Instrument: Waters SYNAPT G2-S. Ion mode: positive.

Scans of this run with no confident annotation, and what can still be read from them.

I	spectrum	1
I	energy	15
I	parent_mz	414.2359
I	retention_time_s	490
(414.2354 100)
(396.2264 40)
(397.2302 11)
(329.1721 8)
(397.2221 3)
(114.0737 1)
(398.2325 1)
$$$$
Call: Formula candidates: C23H32N3O4+ 0.20. Mass differences fit H2O to 396.2264.

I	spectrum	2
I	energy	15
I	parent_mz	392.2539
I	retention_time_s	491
(308.2005 100)
(374.2437 80) [C21H32N3O3+]
(308.1926 80)
(224.1421 49)
(207.1143 49) [C11H15N2O2+]
(310.2065 25)
(290.1857 22) [C16H24N3O2+]
(359.2018 21)
(309.1984 19)
(359.2265 19)
(234.1222 18) [C12H16N3O2+]
(280.1963 13)
(308.2617 11)
(216.1392 11) [C14H18NO+]
(377.2376 10)
(375.2370 9)
(272.1750 9) [C16H22N3O+]
(390.0971 9)
(155.0088 8) [C5H3N2O4+]
(283.1722 8)
(150.0264 8)
(149.0242 8) [C8H5O3+]
(225.1228 7) [C11H17N2O3+]
(309.0180 7)
(375.2517 7)
(298.8604 7)
(201.1999 6)
(275.2305 6)
$$$$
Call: Ion formula probably C21H34N3O4+.

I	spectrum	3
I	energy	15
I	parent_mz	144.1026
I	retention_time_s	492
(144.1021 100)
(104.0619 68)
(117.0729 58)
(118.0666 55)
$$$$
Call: Ion formula probably C7H14NO2+. Some main peaks are unassigned, so the spectrum may be mixed. The spectrum may be mixed.

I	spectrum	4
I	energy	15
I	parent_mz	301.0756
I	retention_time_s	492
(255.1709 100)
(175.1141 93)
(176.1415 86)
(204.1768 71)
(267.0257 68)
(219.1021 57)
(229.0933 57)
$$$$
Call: Ion formula probably C18H15NaOP+. Another ion of the same compound would help confirm this. Some main peaks are unassigned, so the spectrum may be mixed. The spectrum may be mixed.

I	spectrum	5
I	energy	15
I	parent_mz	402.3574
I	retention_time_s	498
(283.2629 100) [C18H35O2+]
(284.2668 18)
(402.3618 6) [C23H48NO4+ (precursor)]
$$$$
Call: [M]+ of C23H48NO4; probably 2-hexadecanoyloxyethyl-bis(2-hydroxyethyl)-methylazanium, CCCCCCCCCCCCCCCC(=O)OCC[N+](C)(CCO)CCO or a near isomer.
Chance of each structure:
  2-hexadecanoyloxyethyl-bis(2-hydroxyethyl)-methylazanium, CCCCCCCCCCCCCCCC(=O)OCC[N+](C)(CCO)CCO as [M]+: 0.70
  2-[2-[2-(methylamino)ethoxy]ethoxy]ethyl hexadecanoate, CCCCCCCCCCCCCCCC(=O)OCCOCCOCCNC as [M+H]+: 0.03
  not listed: 0.27

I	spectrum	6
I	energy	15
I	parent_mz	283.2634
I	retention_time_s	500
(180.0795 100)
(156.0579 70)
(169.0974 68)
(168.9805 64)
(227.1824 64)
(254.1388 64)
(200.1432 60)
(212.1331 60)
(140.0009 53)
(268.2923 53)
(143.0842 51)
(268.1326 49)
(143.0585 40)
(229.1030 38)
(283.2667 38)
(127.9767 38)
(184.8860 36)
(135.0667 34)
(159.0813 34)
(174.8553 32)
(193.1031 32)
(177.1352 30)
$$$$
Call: Composition C18H35O2+; not identified further. May be an in-source fragment. Some main peaks are unassigned, so the spectrum may be mixed.

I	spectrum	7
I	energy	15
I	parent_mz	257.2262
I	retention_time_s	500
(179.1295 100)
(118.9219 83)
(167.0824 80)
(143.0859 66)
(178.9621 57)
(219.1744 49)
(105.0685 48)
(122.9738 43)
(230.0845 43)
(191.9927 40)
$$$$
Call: Ion formula probably C19H29+. A better scan would help confirm this. Some main peaks are unassigned, so the spectrum may be mixed.

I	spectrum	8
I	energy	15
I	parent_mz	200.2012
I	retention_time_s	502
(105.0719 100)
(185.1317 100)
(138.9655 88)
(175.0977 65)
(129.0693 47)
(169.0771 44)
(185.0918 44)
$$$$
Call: Ion formula probably C12H26NO+. Some main peaks are unassigned, so the spectrum may be mixed.

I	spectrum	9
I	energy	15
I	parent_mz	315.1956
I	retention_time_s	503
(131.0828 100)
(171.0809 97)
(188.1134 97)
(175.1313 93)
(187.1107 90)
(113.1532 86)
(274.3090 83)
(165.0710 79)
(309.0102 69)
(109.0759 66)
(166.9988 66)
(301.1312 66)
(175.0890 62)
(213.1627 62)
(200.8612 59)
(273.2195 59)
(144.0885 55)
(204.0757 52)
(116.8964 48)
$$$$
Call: Composition C20H27O3+; not identified further. A better scan would help confirm this. Some main peaks are unassigned, so the spectrum may be mixed.

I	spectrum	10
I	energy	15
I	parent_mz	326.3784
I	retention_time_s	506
(326.3779 100) [C22H48N+ (precursor)]
(186.2206 24) [C12H28N+]
(300.8443 2)
(187.2248 2)
(275.9742 2)
(289.1511 2)
(105.9218 2)
(174.8599 2)
(317.1335 2)
(305.2384 2)
(214.9467 2)
(227.2184 2)
(156.0903 1)
(253.9403 1)
(281.1855 1)
(307.0196 1)
(314.0829 1)
(215.0324 1)
(173.0359 1)
(312.1649 1)
(202.1767 1)
(302.8873 1)
(253.7668 1)
(230.9877 1)
(151.1286 1)
(215.1517 1)
(152.0246 1)
(256.8711 1)
$$$$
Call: [M]+ of C22H48N; a weak lead is Didecyl-dimethylammonium, CCCCCCCCCC[N+](C)(C)CCCCCCCCCC or something close to it.
Chance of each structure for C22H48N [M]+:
  Didecyl-dimethylammonium, CCCCCCCCCC[N+](C)(C)CCCCCCCCCC: 0.57
  not listed: 0.43

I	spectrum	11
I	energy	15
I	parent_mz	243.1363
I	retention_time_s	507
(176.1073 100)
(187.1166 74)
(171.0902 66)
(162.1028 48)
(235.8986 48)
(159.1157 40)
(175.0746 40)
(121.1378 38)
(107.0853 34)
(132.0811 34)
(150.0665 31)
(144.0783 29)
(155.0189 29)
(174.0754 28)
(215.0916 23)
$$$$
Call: Mass differences fit C5H8 to 175.0746.

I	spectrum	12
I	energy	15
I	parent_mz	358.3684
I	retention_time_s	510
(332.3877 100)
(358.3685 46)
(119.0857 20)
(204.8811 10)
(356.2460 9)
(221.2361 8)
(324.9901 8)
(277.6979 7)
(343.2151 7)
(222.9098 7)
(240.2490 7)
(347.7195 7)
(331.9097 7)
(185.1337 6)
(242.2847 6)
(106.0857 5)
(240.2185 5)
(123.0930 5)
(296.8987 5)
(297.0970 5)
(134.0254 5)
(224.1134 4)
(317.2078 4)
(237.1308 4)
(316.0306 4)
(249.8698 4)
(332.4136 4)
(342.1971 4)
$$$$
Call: Ion formula probably C22H48NO2+. A better scan would help confirm this. Some main peaks are unassigned, so the spectrum may be mixed.

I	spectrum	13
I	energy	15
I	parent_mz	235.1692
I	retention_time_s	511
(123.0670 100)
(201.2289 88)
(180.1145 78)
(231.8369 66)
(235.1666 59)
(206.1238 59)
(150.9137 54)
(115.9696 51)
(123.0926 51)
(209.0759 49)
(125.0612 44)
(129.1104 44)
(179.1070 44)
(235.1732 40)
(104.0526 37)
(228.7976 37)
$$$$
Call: Ion formula probably C15H23O2+. A better scan would help confirm this. Some main peaks are unassigned, so the spectrum may be mixed.

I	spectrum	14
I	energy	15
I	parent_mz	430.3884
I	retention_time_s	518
(311.2950 100) [C20H39O2+]
(430.3849 15) [C25H52NO4+ (precursor)]
(312.2959 6)
(155.1404 4)
(313.3058 4)
(278.8880 4)
$$$$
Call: [M]+ of C25H52NO4; a weak lead is bis(2-hydroxyethyl)-methyl-(2-octadecanoyloxyethyl)azanium, CCCCCCCCCCCCCCCCCC(=O)OCC[N+](C)(CCO)CCO or something close to it. A better scan would help confirm this.
Chance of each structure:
  bis(2-hydroxyethyl)-methyl-(2-octadecanoyloxyethyl)azanium, CCCCCCCCCCCCCCCCCC(=O)OCC[N+](C)(CCO)CCO as [M]+: 0.56
  2-(2-prop-2-enoxyethoxy)ethyl octadecanoate, C=CCOCCOCCOC(=O)CCCCCCCCCCCCCCCCC as [M+NH4]+: 0.03
  2-[2-[2-(methylamino)ethoxy]ethoxy]ethyl octadecanoate, CCCCCCCCCCCCCCCCCC(=O)OCCOCCOCCNC as [M+H]+: 0.03
  not listed: 0.38

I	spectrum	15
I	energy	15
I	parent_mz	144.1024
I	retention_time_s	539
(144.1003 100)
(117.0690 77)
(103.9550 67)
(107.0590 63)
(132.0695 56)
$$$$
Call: Ion formula probably C7H14NO2+. The spectrum may be mixed.

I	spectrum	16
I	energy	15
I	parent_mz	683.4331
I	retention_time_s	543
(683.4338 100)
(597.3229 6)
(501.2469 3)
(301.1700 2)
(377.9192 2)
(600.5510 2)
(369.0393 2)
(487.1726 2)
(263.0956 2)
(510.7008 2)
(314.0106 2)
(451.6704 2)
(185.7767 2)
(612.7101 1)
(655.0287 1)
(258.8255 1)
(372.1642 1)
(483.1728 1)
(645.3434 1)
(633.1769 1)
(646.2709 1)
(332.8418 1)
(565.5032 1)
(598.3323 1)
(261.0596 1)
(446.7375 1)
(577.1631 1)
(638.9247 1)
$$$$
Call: Ion formula probably C37H63O11+. A better scan would help confirm this.

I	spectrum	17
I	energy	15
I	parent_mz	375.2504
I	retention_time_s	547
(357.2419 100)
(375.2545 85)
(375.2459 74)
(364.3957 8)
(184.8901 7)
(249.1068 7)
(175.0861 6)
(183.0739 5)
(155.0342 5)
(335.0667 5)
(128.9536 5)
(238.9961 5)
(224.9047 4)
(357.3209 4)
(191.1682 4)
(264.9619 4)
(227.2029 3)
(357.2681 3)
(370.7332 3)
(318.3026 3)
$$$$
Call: Formula candidates: C18H35N2O6+ 0.51. The first would be C18H34N2O6 as [M+H]+. Assuming C18H35N2O6+: peaks explained: 357.2419 C18H33N2O5+, 249.1068 C9H17N2O6+, 175.0861 C10H11N2O+, 155.0342 C7H7O4+. Mass differences fit H2O to 357.2419.

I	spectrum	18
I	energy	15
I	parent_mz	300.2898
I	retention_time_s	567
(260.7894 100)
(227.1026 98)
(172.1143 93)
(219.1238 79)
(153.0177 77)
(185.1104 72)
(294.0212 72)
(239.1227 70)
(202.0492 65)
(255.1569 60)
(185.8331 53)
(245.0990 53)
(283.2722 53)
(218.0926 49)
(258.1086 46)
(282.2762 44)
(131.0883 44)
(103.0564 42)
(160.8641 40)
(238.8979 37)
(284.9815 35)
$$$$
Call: Ion formula probably C18H38NO2+. Some main peaks are unassigned, so the spectrum may be mixed.

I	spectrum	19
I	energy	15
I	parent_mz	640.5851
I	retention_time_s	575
(283.2631 100) [C18H35O2+]
(640.5869 44) [C39H78NO5+ (precursor)]
(284.2658 19)
(255.2284 7)
(285.2698 6)
(311.2968 5) [C20H39O2+]
$$$$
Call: Ion formula probably C39H78NO5+. A better scan would help confirm this.
